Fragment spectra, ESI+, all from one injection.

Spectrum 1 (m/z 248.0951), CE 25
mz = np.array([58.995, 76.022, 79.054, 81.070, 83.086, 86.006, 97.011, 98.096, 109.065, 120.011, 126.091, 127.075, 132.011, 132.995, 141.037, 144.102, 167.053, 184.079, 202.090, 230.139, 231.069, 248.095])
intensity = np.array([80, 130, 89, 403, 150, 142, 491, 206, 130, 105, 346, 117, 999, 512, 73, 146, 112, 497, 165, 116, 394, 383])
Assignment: Ion C10H18NO4S+, likely [M+H]+ of C10H17NO4S; structure open. Class: Carboxylic acids and derivatives.
Chance of each structure for C10H17NO4S [M+H]+: 2-(5-carboxypentyl)-1,3-thiazolidine-4-carboxylic acid, O=C(O)CCCCCC1NC(C(=O)O)CS1 (38%); CCCCC(C(=O)O)C1NC(C(=O)O)CS1 (in silico) (6%); CC(C)CC(C(=O)O)C1NC(C(=O)O)CS1 (in silico) (3%); other (53%)
Peak assignments: 58.995: C2H3S+; 76.022: C2H6NS+; 79.054: C6H7+; 81.070: C6H9+; 83.086: C6H11+; 86.006: C3H4NS+; 97.011: C5H5S+; 98.096: C6H12N+; 109.065: C7H9O+; 120.011: C3H6NO2S+; 126.091: C7H12NO+; 127.075: C7H11O2+; 132.011: C4H6NO2S+; 132.995: C4H5O3S+; 141.037: C7H9OS+; 144.102: C7H14NO2+; 167.053: C9H11OS+ loss of CH7NO3; 184.079: C9H14NOS+ loss of CH2O2 + H2O; 202.090: C9H16NO2S+ loss of CH2O2; 231.069: C10H15O4S+ loss of NH3; 248.095: C10H18NO4S+ (precursor)

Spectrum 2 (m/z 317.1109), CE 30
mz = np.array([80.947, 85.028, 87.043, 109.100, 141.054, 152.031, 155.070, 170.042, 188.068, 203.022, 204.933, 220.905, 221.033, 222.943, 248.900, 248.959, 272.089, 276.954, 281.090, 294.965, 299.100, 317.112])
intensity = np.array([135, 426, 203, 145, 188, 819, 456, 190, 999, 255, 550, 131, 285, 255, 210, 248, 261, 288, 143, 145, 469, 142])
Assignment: Ion formula probably C14H18N2NaO5+.
Chance of each structure for C14H18N2O5 [M+Na]+: Glutamylphenylalanine, NC(CCC(=O)NC(Cc1ccccc1)C(=O)O)C(=O)O (32%); 4-amino-4-[(1-carboxy-2-phenylethyl)carbamoyl]butanoic acid, NC(CCC(=O)O)C(=O)NC(Cc1ccccc1)C(=O)O (8%); other (60%)
Peak assignments: 85.028: C4H5O2+; 87.043: C4H7O2+; 109.100: C8H13+; 141.054: C7H9O3+; 152.031: C5H7NNaO3+; 155.070: C8H11O3+; 170.042: C5H9NNaO4+; 188.068: C9H11NNaO2+; 272.089: C13H15NNaO4+ loss of CH3NO; 299.100: C14H16N2NaO4+ loss of H2O; 317.112: C14H18N2NaO5+ (precursor)

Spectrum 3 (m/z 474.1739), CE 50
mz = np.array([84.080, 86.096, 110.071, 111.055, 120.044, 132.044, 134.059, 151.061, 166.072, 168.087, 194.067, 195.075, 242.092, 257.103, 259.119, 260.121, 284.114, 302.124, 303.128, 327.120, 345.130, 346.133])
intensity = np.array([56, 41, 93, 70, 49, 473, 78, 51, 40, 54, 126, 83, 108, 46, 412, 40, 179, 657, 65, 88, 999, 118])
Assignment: [M+H]+ of C20H23N7O7; best candidate, uncertain: Folinic acid, Nc1nc(=O)c2c([nH]1)NCC(CNc1ccc(C(=O)NC(CCC(=O)O)C(=O)O)cc1)N2C=O.
Chance of each structure for C20H23N7O7 [M+H]+: Folinic acid, Nc1nc(=O)c2c([nH]1)NCC(CNc1ccc(C(=O)NC(CCC(=O)O)C(=O)O)cc1)N2C=O (69%); other (31%)
Peak assignments: 84.080: C5H10N+; 86.096: C5H12N+; 110.071: C5H8N3+; 111.055: C5H7N2O+; 120.044: C7H6NO+; 132.044: C8H6NO+; 134.059: C8H8NO+; 242.092: C13H12N3O2+; 257.103: C13H13N4O2+; 345.130: C15H17N6O4+

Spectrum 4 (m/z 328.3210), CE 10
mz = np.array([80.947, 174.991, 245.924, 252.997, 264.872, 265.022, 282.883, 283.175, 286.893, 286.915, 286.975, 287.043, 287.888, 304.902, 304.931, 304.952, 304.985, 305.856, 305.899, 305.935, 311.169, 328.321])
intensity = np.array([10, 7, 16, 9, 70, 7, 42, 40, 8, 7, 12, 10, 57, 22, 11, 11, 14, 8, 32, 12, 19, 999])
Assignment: Ion formula C20H42NO2+; adduct and structure open. This scan alone may not settle the call.

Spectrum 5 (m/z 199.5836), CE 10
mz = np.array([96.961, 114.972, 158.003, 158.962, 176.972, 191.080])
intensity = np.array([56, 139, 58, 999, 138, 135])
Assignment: Reads as inorganic or metal-containing ion.

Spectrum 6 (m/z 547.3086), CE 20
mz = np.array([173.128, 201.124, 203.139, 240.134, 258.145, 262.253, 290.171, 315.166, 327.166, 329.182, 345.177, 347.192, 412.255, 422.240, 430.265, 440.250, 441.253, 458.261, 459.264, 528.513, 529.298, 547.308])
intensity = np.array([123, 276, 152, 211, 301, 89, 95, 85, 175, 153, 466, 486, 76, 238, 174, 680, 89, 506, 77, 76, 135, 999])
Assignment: Ion formula probably C23H43N6O9+.
Peak assignments: 173.128: C8H17N2O2+; 201.124: C9H17N2O3+; 203.139: C9H19N2O3+; 240.134: C11H18N3O3+; 258.145: C11H20N3O4+; 262.253: C18H32N+; 290.171: C12H24N3O5+; 327.166: C14H23N4O5+; 329.182: C14H25N4O5+; 345.177: C14H25N4O6+; 347.192: C14H27N4O6+; 430.265: C19H36N5O6+; 440.250: C20H34N5O6+; 458.261: C20H36N5O7+ loss of C3H7NO2; 529.298: C23H41N6O8+ loss of H2O; 547.308: C23H43N6O9+ (precursor)

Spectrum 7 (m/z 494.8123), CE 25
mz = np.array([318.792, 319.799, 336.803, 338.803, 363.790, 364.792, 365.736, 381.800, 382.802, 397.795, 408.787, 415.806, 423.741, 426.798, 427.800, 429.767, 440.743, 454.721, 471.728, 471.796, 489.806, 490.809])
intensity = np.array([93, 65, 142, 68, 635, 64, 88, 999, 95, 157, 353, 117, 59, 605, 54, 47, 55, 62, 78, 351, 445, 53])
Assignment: Reads as inorganic or metal-containing ion.

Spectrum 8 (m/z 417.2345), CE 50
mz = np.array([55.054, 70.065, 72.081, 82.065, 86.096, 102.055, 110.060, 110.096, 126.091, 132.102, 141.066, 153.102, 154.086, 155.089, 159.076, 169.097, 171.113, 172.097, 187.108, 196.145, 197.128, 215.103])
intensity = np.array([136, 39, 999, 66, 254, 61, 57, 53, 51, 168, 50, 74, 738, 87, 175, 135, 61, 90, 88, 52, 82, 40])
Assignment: Ion C18H33N4O7+, likely [M+H]+ of C18H32N4O7; structure open. Class: Polypeptides. This scan alone may not settle the call.
Chance of each structure for C18H32N4O7 [M+H]+: CCC(C)C(NC(=O)C(C)NC(=O)C(CC(=O)O)NC(=O)C(N)C(C)C)C(=O)O (in silico) (5%); CC(C)CC(NC(=O)C(C)NC(=O)C(CC(=O)O)NC(=O)C(N)C(C)C)C(=O)O (in silico) (5%); other (90%)
Peak assignments: 55.054: C4H7+; 72.081: C4H10N+; 82.065: C5H8N+; 86.096: C5H12N+; 102.055: C4H8NO2+; 110.060: C6H8NO+; 110.096: C7H12N+; 126.091: C7H12NO+; 132.102: C6H14NO2+; 141.066: C6H9N2O2+; 153.102: C8H13N2O+; 154.086: C8H12NO2+; 159.076: C6H11N2O3+; 169.097: C8H13N2O2+; 171.113: C8H15N2O2+; 172.097: C8H14NO3+; 187.108: C8H15N2O3+; 196.145: C10H18N3O+; 197.128: C10H17N2O2+; 215.103: C9H15N2O4+

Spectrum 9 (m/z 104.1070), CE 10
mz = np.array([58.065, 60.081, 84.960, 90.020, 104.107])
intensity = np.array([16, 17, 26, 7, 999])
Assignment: Ion formula C5H14NO+; adduct and structure open.

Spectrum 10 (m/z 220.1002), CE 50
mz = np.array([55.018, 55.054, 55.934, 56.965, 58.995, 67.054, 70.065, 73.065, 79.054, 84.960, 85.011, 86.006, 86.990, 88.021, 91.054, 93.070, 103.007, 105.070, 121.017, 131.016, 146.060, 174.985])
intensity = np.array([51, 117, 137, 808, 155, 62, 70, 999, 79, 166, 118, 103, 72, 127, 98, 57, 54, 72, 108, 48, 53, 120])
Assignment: Ion formula probably C9H18NO3S+.
Peak assignments: 55.018: C3H3O+; 55.054: C4H7+; 58.995: C2H3S+; 67.054: C5H7+; 70.065: C4H8N+; 73.065: C4H9O+; 79.054: C6H7+; 85.011: C4H5S+; 86.006: C3H4NS+; 86.990: C3H3OS+; 88.021: C3H6NS+; 91.054: C7H7+; 93.070: C7H9+; 105.070: C8H9+; 131.016: C5H7O2S+ loss of C4H11NO

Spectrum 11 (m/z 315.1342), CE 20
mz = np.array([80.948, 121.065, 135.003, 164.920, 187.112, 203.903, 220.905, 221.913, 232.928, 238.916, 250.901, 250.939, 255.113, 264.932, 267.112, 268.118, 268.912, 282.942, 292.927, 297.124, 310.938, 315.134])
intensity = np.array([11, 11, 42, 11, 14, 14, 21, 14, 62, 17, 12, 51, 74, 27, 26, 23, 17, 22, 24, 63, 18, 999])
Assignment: Ion formula probably C17H19N2O4+.

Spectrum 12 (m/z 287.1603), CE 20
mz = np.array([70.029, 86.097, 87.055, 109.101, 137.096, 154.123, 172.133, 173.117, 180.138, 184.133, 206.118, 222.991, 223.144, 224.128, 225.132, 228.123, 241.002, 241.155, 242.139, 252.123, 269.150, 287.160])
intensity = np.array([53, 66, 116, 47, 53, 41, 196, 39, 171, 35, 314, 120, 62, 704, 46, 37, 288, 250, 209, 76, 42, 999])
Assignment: Ion formula probably C13H23N2O5+.
Peak assignments: 70.029: C3H4NO+; 86.097: C5H12N+; 87.055: C3H7N2O+; 109.101: C8H13+; 137.096: C9H13O+; 154.123: C9H16NO+; 172.133: C9H18NO2+; 173.117: C9H17O3+; 180.138: C11H18NO+; 184.133: C10H18NO2+; 206.118: C12H16NO2+ loss of CH7NO3; 223.144: C12H19N2O2+ loss of CH2O2 + H2O; 224.128: C12H18NO3+ loss of CH5NO2; 228.123: C11H18NO4+ loss of C2H5NO; 241.155: C12H21N2O3+ loss of CH2O2; 242.139: C12H20NO4+ loss of CH3NO; 252.123: C13H18NO4+ loss of H2O + NH3; 269.150: C13H21N2O4+ loss of H2O; 287.160: C13H23N2O5+ (precursor)

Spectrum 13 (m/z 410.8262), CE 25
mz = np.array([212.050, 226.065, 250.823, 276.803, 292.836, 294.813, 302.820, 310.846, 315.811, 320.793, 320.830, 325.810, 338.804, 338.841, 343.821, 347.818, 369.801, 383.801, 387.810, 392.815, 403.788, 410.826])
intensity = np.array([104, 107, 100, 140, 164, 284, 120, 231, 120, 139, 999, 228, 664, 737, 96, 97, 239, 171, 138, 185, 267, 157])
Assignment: Reads as inorganic or metal-containing ion.

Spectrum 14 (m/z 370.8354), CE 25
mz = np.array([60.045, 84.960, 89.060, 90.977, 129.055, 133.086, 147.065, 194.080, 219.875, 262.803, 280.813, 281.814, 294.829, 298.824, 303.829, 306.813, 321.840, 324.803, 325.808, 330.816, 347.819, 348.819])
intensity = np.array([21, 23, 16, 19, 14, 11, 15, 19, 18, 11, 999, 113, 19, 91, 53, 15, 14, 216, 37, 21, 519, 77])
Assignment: Reads as inorganic or metal-containing ion.

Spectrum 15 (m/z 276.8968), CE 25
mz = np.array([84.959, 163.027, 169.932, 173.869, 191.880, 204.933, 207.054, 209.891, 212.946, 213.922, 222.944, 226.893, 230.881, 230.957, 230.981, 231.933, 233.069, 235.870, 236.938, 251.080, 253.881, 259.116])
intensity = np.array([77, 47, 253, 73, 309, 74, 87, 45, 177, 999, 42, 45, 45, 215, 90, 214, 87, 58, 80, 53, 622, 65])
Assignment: Reads as inorganic or metal-containing ion.

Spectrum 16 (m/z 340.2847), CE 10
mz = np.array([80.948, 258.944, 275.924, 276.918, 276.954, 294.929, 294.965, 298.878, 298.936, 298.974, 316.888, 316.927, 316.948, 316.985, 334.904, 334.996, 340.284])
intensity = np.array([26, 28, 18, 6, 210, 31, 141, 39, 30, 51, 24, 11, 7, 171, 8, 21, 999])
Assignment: Ion formula probably C20H38NO3+.

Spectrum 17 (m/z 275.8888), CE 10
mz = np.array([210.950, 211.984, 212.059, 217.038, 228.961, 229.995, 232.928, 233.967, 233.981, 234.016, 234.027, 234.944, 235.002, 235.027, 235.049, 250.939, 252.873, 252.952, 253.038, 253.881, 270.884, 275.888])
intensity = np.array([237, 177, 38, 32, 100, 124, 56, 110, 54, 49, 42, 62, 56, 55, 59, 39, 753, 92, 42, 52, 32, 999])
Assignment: Reads as inorganic or metal-containing ion.

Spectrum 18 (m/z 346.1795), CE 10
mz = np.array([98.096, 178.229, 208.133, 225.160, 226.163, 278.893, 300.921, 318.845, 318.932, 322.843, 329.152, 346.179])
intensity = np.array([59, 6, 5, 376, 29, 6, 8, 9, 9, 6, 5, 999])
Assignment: Ion formula probably C15H28N3O4S+.
Peak assignments: 98.096: C6H12N+; 225.160: C12H21N2O2+; 346.179: C15H28N3O4S+ (precursor)

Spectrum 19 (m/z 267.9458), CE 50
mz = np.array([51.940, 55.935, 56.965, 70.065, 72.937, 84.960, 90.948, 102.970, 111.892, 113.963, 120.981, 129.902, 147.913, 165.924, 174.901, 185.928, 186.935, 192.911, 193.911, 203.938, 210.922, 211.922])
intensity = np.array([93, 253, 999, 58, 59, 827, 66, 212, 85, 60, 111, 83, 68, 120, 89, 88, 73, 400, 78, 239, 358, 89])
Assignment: Reads as inorganic or metal-containing ion.

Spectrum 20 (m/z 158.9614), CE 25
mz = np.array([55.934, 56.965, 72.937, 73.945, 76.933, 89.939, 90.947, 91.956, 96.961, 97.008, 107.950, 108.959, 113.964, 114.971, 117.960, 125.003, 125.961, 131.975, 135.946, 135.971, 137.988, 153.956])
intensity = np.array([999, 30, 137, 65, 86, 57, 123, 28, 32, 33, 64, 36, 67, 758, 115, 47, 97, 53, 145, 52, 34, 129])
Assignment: Reads as inorganic or metal-containing ion.

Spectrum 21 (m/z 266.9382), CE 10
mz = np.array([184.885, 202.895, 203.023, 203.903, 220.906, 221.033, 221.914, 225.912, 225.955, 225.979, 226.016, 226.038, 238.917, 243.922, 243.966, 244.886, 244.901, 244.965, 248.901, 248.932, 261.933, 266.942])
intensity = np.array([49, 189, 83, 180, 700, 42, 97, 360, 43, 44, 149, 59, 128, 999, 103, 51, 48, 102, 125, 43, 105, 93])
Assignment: Reads as inorganic or metal-containing ion.

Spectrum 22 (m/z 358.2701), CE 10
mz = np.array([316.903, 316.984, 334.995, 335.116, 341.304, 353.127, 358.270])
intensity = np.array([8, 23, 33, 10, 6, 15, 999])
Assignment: Ion formula C18H36N3O4+; adduct and structure open. This scan alone may not settle the call.

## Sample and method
Source given for the study: Homo sapiens
Title: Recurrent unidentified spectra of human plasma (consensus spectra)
